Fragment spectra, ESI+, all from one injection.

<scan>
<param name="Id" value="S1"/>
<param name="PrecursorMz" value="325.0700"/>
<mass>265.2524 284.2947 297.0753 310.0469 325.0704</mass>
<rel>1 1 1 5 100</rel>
<ion>"" "" "" "C17H10O6+•" "C18H13O6+ precursor"</ion>
</scan>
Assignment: [M+H]+ of C18H12O6; a weak lead is Sterigmatocystin, COc1cc2c(c3oc4cccc(O)c4c(=O)c13)C1C=COC1O2 or something close to it. Observed at 58.9 min.
Possible structures for C18H12O6 [M+H]+ (probability): Sterigmatocystin, COc1cc2c(c3oc4cccc(O)c4c(=O)c13)C1C=COC1O2: 0.49 | something else: 0.51

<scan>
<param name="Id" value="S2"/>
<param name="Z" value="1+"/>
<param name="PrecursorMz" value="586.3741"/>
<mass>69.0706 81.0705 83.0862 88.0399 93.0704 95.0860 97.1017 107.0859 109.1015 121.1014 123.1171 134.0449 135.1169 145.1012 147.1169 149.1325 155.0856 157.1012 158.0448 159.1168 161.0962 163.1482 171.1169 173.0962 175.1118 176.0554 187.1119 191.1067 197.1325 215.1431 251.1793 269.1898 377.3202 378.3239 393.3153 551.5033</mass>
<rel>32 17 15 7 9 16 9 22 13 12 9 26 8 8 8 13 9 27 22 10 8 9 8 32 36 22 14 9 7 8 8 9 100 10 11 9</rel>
<ion>"C5H9+" "C6H9+" "C6H11+" "C3H6NO2+" "C7H9+" "C7H11+" "C7H13+" "C8H11+" "C8H13+" "C9H13+" "C9H15+" "C4H8NO4+" "C10H15+" "C11H13+" "C11H15+" "C11H17+" "C12H11+" "C12H13+" "C6H8NO4+" "C12H15+" "C11H13O+" "C12H19+" "C13H15+" "C12H13O+" "C12H15O+" "C6H10NO5+" "C13H15O+" "C12H15O2+" "C15H17+" "C15H19O+" "C19H23+" "C19H25O+" "C28H41+" "" "C28H41O+" ""</ion>
</scan>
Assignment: Ion C34H52NO7+, likely [M+H]+ of C34H51NO7; structure open. Observed at 58.9 min.

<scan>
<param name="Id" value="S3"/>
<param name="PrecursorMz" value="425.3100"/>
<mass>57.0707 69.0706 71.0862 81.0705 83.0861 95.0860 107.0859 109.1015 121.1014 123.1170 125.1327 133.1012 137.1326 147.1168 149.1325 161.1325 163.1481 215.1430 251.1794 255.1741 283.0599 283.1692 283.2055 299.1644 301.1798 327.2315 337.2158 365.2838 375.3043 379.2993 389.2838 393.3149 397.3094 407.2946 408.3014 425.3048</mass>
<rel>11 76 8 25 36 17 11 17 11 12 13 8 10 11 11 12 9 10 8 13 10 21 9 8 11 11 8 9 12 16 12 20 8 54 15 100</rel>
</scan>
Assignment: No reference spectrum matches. No confident formula. Fragments with one fitting formula: 163.1481 C12H19+, 161.1325 C12H17+, 149.1325 C11H17+, 147.1168 C11H15+, 137.1326 C10H17+, 133.1012 C10H13+, 125.1327 C9H17+, 123.1170 C9H15+, 121.1014 C9H13+, 109.1015 C8H13+, 107.0859 C8H11+, 95.0860 C7H11+, 83.0861 C6H11+, 81.0705 C6H9+, 71.0862 C5H11+, 69.0706 C5H9+, 57.0707 C4H9+. Observed at 58.9 min.

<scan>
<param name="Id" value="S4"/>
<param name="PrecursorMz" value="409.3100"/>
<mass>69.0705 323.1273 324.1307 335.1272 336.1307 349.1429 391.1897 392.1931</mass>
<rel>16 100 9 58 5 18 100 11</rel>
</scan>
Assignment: The ion is C28H41O2+. This ion alone may not settle the call. Much of the strong signal is not assigned to this ion. Observed at 59.2 min.

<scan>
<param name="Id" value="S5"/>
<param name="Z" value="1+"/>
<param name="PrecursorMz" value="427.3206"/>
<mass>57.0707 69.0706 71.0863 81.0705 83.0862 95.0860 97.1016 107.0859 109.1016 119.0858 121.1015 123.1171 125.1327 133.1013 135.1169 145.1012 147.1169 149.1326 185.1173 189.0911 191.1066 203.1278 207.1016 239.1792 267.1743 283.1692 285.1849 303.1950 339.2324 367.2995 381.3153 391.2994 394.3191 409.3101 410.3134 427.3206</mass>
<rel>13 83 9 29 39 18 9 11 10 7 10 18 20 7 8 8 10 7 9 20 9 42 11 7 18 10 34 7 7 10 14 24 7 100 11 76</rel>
<ion>"C4H9+" "C5H9+" "C5H11+" "C6H9+" "C6H11+" "C7H11+" "C7H13+" "C8H11+" "C8H13+" "C9H11+" "C9H13+" "C9H15+" "C9H17+" "C10H13+" "C10H15+" "C11H13+" "C11H15+" "C11H17+" "C10H17O3+" "C12H13O2+" "C12H15O2+" "" "C12H15O3+" "C18H23+" "C19H23O+" "C19H23O2+" "C19H25O2+" "" "C23H31O2+ (C5H12O lost)" "C26H39O+ (C2H4O2 lost)" "C27H41O+ (CH2O2 lost)" "C28H39O+ (2 H2O lost)" "" "C28H41O2+ (H2O lost)" "" "C28H43O3+ precursor"</ion>
</scan>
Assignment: Ion C28H43O3+, likely [M+H]+ of C28H42O3; structure open. Observed at 59.2 min.
Possible structures for C28H42O3 [M+H]+ (probability): 5,8-Epidioxyergosta-6,9(11),22-trien-3-ol, CC(C)C(C)C=CC(C)C1CCC2C34C=CC5(CC(O)CCC5(C)C3=CCC12C)OO4: 0.07 | CC(C)C(C)C=CC(C)C1CCC2C3C(=O)C4OC45CC(O)CCC5(C)C3=CCC12C: 0.06 | something else: 0.87

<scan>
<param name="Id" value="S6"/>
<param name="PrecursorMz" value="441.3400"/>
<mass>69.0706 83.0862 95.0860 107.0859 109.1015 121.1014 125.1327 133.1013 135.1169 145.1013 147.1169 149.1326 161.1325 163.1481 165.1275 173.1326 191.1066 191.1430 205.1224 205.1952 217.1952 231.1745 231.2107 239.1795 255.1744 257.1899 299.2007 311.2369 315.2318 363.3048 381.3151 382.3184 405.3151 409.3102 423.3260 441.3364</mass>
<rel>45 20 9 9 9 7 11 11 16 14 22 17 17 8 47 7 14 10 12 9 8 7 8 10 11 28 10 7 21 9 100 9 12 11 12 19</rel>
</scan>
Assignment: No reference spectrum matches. No confident formula. Fragments with one fitting formula: 173.1326 C13H17+, 163.1481 C12H19+, 161.1325 C12H17+, 149.1326 C11H17+, 147.1169 C11H15+, 145.1013 C11H13+, 135.1169 C10H15+, 133.1013 C10H13+, 125.1327 C9H17+, 121.1014 C9H13+, 109.1015 C8H13+, 107.0859 C8H11+, 95.0860 C7H11+, 83.0862 C6H11+, 69.0706 C5H9+. Observed at 59.2 min.

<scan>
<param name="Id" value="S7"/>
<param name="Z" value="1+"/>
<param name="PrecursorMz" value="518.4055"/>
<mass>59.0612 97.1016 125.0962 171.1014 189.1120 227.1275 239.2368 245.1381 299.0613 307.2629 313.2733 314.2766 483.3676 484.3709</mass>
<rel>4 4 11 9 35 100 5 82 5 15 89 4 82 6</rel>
<ion>"" "C7H13+" "C8H13O+" "C9H15O3+" "C9H17O4+" "C12H19O4+" "C16H31O+" "C12H21O5+" "" "" "" "" "C28H51O6+ (H2O + NH3 lost)" ""</ion>
</scan>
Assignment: Best ion formula, uncertain: C28H56NO7+. Observed at 59.4 min.

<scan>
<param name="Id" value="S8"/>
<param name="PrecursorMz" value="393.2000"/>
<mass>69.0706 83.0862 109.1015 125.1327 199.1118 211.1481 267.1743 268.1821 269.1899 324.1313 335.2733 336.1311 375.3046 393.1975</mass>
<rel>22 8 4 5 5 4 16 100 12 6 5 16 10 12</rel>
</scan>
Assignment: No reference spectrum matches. Formula candidates: C24H29N2OS+, score 0.78. If right, neutral C24H28N2OS, [M+H]+. If C24H29N2OS+: fragment formulas: 269.1899 C19H25O+, 267.1743 C19H23O+, 211.1481 C16H19+, 199.1118 C14H15O+, 125.1327 C9H17+, 109.1015 C8H13+, 83.0862 C6H11+, 69.0706 C5H9+. Observed at 59.6 min.

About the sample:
Organism: Aspergillus nidulans
Acquired on: Q Exactive
Preparation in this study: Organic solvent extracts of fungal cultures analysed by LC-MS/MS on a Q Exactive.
Extract: organic solvent extract
Genotype: wild type
Strain: FGSC A4
Dataset: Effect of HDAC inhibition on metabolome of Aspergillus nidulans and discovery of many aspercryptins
